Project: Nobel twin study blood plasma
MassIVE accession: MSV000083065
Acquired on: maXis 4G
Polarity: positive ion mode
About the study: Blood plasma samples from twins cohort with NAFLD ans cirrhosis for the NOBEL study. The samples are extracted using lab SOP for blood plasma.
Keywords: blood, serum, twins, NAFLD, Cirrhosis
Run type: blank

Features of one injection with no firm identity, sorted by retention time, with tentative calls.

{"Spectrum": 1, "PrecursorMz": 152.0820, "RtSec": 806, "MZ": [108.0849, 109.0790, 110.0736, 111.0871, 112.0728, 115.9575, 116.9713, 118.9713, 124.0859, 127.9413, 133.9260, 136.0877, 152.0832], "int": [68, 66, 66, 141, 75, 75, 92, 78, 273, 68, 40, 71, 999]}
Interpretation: Best ion formula, uncertain: C7H10N3O+.

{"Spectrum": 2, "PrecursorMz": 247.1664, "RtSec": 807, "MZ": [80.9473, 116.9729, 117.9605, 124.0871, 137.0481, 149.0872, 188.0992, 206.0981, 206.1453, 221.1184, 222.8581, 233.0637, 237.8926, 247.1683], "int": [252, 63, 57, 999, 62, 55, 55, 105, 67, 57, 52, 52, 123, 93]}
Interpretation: Best ion formula, uncertain: C12H19N6+. A better scan would help confirm this. (p = 0.90).
Annotated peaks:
- m/z 124.0871 C6H10N3+
- m/z 247.1683 C12H19N6+ precursor

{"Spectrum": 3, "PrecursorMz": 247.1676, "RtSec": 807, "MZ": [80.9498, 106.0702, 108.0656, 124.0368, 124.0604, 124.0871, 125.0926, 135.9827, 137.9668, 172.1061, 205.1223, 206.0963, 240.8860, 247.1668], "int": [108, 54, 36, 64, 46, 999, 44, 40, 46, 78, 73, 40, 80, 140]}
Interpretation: Best ion formula, uncertain: C12H19N6+. A better scan would help confirm this. (p = 0.89).
Annotated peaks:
- m/z 124.0871 C6H10N3+
- m/z 247.1668 C12H19N6+ precursor

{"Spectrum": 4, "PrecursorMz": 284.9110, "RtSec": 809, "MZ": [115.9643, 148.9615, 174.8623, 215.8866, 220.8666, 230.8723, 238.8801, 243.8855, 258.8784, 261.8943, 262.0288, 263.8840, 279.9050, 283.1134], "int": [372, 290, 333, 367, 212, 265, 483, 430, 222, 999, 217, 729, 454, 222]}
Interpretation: Likely inorganic or metal-containing ion. (p = 0.65)

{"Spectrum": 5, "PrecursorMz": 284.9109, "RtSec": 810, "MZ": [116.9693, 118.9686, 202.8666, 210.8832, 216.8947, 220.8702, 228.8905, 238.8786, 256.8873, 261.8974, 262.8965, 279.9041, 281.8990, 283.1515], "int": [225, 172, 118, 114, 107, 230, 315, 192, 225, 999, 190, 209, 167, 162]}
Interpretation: Likely inorganic or metal-containing ion. (p = 0.65)

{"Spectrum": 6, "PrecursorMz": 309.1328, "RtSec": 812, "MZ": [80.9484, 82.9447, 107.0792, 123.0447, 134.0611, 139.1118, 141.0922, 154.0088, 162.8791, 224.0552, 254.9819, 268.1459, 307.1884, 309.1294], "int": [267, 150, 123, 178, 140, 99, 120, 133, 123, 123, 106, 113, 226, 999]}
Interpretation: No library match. No confident formula. By mass alone: 139.1118 C9H15O+, 123.0447 C7H7O2+.

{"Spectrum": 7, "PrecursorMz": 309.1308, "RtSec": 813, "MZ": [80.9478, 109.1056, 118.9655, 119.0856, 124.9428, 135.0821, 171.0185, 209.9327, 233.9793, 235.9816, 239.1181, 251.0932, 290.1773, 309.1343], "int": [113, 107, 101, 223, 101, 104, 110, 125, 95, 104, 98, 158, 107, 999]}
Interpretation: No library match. No confident formula. By mass alone: 119.0856 C9H11+.

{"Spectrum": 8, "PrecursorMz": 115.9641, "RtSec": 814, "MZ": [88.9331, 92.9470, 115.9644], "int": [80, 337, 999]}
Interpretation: Likely inorganic or metal-containing ion. A better scan would help confirm this. (p = 0.78)

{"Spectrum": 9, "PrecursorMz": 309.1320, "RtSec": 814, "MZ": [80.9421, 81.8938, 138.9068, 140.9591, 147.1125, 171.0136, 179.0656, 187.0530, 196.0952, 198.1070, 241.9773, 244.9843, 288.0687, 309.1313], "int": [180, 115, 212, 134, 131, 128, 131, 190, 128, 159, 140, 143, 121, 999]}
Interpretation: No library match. No confident formula. By mass alone: 147.1125 C6H15N2O2+.

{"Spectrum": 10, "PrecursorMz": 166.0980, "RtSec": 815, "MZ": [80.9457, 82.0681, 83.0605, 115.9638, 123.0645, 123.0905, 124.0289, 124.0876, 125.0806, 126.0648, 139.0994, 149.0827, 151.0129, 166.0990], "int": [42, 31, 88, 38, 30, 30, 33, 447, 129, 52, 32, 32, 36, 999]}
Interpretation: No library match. No confident formula. Neutral losses: C2H2O to 124.0876. By mass alone: 83.0605 C4H7N2+.

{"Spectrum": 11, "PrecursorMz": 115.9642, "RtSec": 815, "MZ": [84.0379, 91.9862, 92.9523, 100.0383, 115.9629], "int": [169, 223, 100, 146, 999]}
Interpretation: Likely inorganic or metal-containing ion. A better scan would help confirm this. (p = 0.78)

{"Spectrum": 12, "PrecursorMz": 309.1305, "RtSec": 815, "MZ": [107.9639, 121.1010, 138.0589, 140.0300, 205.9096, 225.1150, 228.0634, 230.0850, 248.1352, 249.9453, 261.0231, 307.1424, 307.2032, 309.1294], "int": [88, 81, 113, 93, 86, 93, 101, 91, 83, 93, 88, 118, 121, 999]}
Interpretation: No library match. No confident formula. By mass alone: 121.1010 C9H13+.

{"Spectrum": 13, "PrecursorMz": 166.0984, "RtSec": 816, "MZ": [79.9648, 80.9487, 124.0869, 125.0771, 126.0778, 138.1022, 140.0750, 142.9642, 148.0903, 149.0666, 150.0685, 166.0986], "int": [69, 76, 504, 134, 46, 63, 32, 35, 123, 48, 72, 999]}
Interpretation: Likely formula C8H11N3O ([M+H]+, ion C8H12N3O+). A better scan would help confirm this. (p = 0.79).
Annotated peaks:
- m/z 124.0869 C6H10N3+
- m/z 138.1022 C7H12N3+
- m/z 166.0986 C8H12N3O+ precursor
Structure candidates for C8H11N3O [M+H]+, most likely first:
- N-(2,5-dimethylpyrimidin-4-yl)acetamide, CC(=O)Nc1nc(C)ncc1C (in silico) (0.06)
- N-(2,6-dimethylpyrimidin-4-yl)acetamide, CC(=O)Nc1cc(C)nc(C)n1 (in silico) (0.04)
- N-(4,6-dimethylpyrimidin-2-yl)acetamide, CC(=O)Nc1nc(C)cc(C)n1 (0.04)
- none of these (0.86)

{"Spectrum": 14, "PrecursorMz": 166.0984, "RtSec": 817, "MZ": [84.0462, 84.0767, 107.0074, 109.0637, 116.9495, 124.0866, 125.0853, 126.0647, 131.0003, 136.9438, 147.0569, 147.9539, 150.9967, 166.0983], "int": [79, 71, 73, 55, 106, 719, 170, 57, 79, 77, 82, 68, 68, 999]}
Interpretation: Likely formula C8H11N3O ([M+H]+, ion C8H12N3O+). Class: Organonitrogen compounds. A better scan would help confirm this. (p = 0.86).
Annotated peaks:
- m/z 124.0866 C6H10N3+
- m/z 166.0983 C8H12N3O+ precursor
Structure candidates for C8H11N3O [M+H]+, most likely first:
- N-(2,5-dimethylpyrimidin-4-yl)acetamide, CC(=O)Nc1nc(C)ncc1C (in silico) (0.06)
- N-(2,6-dimethylpyrimidin-4-yl)acetamide, CC(=O)Nc1cc(C)nc(C)n1 (in silico) (0.05)
- N-(4,6-dimethylpyrimidin-2-yl)acetamide, CC(=O)Nc1nc(C)cc(C)n1 (0.05)
- none of these (0.84)

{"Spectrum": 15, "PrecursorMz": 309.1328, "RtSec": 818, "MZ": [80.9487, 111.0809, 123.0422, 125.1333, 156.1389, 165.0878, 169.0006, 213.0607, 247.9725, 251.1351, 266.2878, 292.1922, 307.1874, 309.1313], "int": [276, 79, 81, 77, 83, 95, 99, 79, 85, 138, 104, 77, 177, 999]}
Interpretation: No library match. No confident formula. By mass alone: 156.1389 C9H18NO+, 125.1333 C9H17+, 111.0809 C7H11O+.

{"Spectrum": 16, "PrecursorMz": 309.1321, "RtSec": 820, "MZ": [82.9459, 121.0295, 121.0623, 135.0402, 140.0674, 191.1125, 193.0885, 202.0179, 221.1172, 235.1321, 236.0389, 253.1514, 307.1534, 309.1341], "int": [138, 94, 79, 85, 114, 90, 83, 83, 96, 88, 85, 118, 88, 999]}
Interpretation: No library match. No confident formula. Neutral losses: C2H2O3 to 235.1321.

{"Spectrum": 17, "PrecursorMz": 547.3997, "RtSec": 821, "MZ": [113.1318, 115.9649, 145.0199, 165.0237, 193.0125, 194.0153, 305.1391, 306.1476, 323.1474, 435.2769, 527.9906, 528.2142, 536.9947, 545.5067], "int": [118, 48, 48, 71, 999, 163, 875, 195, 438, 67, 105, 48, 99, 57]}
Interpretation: Likely formula C33H54O6 ([M+H]+, ion C33H55O6+). Class: Benzene and substituted derivatives. (p = 0.85).
Annotated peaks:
- m/z 113.1318 C8H17+
- m/z 193.0125 C9H5O5+
- m/z 305.1391 C17H21O5+
- m/z 306.1476 C17H22O5+•
- m/z 323.1474 C17H23O6+
Structure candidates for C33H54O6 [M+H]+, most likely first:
- trioctyl benzene-1,2,4-tricarboxylate, CCCCCCCCOC(=O)c1ccc(C(=O)OCCCCCCCC)c(C(=O)OCCCCCCCC)c1 (0.30)
- Tris(2-ethylhexyl)trimellitate, CCCCC(CC)COC(=O)c1ccc(C(=O)OCC(CC)CCCC)c(C(=O)OCC(CC)CCCC)c1 (0.21)
- tris(2-methylheptyl) benzene-1,2,4-tricarboxylate, CCCCCC(C)COC(=O)c1ccc(C(=O)OCC(C)CCCCC)c(C(=O)OCC(C)CCCCC)c1 (0.03)
- none of these (0.46)

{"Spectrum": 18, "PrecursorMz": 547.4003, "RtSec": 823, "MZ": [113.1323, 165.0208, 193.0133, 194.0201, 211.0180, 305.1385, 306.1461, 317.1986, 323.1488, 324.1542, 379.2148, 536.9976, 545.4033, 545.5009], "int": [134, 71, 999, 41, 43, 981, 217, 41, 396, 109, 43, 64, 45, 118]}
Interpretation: Likely formula C33H54O6 ([M+H]+, ion C33H55O6+). Class: Benzene and substituted derivatives. (p = 0.95).
Annotated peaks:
- m/z 113.1323 C8H17+
- m/z 193.0133 C9H5O5+
- m/z 305.1385 C17H21O5+
- m/z 306.1461 C17H22O5+•
- m/z 323.1488 C17H23O6+
Structure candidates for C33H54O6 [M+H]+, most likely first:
- trioctyl benzene-1,2,4-tricarboxylate, CCCCCCCCOC(=O)c1ccc(C(=O)OCCCCCCCC)c(C(=O)OCCCCCCCC)c1 (0.22)
- Tris(2-ethylhexyl)trimellitate, CCCCC(CC)COC(=O)c1ccc(C(=O)OCC(CC)CCCC)c(C(=O)OCC(CC)CCCC)c1 (0.18)
- tris(6-methylheptyl) benzene-1,2,4-tricarboxylate, CC(C)CCCCCOC(=O)c1ccc(C(=O)OCCCCCC(C)C)c(C(=O)OCCCCCC(C)C)c1 (0.09)
- trioctan-2-yl benzene-1,2,4-tricarboxylate, CCCCCCC(C)OC(=O)c1ccc(C(=O)OC(C)CCCCCC)c(C(=O)OC(C)CCCCCC)c1 (0.04)
- tris(2-ethylhexyl) benzene-1,2,3-tricarboxylate, CCCCC(CC)COC(=O)c1cccc(C(=O)OCC(CC)CCCC)c1C(=O)OCC(CC)CCCC (0.03)
- none of these (0.44)

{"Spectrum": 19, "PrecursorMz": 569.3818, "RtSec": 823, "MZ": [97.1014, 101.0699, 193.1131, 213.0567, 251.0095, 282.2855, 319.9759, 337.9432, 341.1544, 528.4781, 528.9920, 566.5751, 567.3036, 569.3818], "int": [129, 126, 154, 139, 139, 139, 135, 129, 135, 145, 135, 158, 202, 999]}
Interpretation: The ion is C33H54NaO6+. This ion alone may not settle the call. Much of the strong signal is not assigned to this ion.

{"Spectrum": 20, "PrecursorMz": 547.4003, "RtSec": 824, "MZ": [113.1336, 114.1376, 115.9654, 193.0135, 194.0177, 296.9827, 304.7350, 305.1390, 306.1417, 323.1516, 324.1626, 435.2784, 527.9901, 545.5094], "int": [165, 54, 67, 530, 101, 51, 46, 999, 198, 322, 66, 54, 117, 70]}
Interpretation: Likely formula C33H54O6 ([M+H]+, ion C33H55O6+). A better scan would help confirm this. (p = 0.74).
Annotated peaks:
- m/z 193.0135 C9H5O5+
- m/z 305.1390 C17H21O5+
Structure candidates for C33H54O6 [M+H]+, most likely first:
- trioctyl benzene-1,2,4-tricarboxylate, CCCCCCCCOC(=O)c1ccc(C(=O)OCCCCCCCC)c(C(=O)OCCCCCCCC)c1 (0.30)
- Tris(2-ethylhexyl)trimellitate, CCCCC(CC)COC(=O)c1ccc(C(=O)OCC(CC)CCCC)c(C(=O)OCC(CC)CCCC)c1 (0.15)
- tris(6-methylheptyl) benzene-1,2,4-tricarboxylate, CC(C)CCCCCOC(=O)c1ccc(C(=O)OCCCCCC(C)C)c(C(=O)OCCCCCC(C)C)c1 (0.05)
- none of these (0.50)

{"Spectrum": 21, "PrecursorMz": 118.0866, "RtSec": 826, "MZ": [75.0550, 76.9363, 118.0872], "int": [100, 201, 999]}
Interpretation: Best ion formula, uncertain: C5H12NO2+. A better scan would help confirm this.

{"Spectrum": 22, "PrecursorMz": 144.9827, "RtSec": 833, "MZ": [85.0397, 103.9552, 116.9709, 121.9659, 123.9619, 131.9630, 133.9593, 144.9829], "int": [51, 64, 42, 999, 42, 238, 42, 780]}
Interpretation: Likely inorganic or metal-containing ion. (p = 0.80)

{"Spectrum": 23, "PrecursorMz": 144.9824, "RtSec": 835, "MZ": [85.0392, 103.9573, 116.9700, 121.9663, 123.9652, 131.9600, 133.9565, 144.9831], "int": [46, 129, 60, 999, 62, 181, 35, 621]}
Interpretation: Likely inorganic or metal-containing ion. (p = 0.80)

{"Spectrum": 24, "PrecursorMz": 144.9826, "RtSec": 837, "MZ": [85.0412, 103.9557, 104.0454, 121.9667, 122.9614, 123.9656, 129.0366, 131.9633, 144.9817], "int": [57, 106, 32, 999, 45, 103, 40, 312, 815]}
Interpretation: Likely inorganic or metal-containing ion. (p = 0.80)

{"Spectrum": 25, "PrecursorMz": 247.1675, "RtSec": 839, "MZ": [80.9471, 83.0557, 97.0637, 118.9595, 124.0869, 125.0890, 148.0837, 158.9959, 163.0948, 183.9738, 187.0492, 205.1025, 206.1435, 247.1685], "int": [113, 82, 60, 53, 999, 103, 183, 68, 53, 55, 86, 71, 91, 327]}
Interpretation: Best ion formula, uncertain: C12H19N6+. A better scan would help confirm this. (p = 0.88).
Annotated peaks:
- m/z 124.0869 C6H10N3+
- m/z 247.1685 C12H19N6+ precursor

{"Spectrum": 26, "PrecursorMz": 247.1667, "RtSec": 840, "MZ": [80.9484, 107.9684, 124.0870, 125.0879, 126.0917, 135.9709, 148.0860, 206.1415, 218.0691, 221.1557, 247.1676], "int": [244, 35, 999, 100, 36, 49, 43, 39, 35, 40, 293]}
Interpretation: The ion is C12H19N6+. A better scan would help confirm this. (p = 0.97).
Annotated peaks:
- m/z 124.0870 C6H10N3+
- m/z 148.0860 C8H10N3+
- m/z 247.1676 C12H19N6+ precursor

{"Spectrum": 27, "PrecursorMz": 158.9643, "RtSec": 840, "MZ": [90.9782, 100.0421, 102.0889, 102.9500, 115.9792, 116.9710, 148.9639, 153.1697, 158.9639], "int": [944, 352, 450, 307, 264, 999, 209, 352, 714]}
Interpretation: Likely inorganic or metal-containing ion. (p = 0.65)

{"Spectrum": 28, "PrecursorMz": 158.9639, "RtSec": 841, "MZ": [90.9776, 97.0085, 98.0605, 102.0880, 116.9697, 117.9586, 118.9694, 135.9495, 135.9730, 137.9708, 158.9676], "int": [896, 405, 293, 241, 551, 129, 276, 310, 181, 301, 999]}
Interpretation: Likely inorganic or metal-containing ion. (p = 0.65)

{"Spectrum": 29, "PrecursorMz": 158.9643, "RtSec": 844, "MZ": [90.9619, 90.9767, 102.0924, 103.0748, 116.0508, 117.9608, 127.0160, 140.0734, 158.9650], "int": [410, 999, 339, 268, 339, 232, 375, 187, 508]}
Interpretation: Likely inorganic or metal-containing ion. A better scan would help confirm this. (p = 0.78)
